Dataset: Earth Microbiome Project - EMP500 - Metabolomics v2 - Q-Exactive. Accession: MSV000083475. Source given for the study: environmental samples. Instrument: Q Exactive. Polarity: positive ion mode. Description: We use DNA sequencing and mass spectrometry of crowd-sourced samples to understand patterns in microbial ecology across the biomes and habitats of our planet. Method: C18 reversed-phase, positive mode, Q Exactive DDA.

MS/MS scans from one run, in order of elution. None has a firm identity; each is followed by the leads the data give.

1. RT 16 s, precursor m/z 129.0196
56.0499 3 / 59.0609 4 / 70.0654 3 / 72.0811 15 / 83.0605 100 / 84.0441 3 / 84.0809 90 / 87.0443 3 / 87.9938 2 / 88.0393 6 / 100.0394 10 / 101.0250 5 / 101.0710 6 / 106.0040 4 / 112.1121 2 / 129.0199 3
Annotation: No confident match or formula.

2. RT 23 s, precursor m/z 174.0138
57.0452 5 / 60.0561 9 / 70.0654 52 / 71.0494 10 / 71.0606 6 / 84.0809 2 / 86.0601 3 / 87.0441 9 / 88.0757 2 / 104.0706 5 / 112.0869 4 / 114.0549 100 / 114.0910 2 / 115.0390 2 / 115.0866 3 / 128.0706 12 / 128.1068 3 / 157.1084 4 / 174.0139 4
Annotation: Not annotated.

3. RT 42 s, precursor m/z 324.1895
70.0654 13 (C4H8N+) / 72.0810 6 (C4H10N+) / 84.0808 3 (C5H10N+) / 86.0965 12 (C5H12N+) / 110.0712 14 (C5H8N3+) / 112.0368 19 (C3H7NNaO2+) / 114.9219 3 / 120.0808 18 (C8H10N+) / 129.1030 4 (C6H13N2O+) / 150.0524 9 (C6H9NNaO2+) / 159.0761 10 (C6H11N2O3+) / 164.0688 5 (C7H11NNaO2+) / 166.0610 4 (C7H8N3O2+) / 219.9185 4 / 227.1136 8 / 235.1192 8 / 253.1519 16 (C11H22N2NaO3+) / 294.8860 3 / 324.1892 100 (precursor)
Annotation: Best ion formula, uncertain: C14H27N3NaO4+. (p = 0.57)
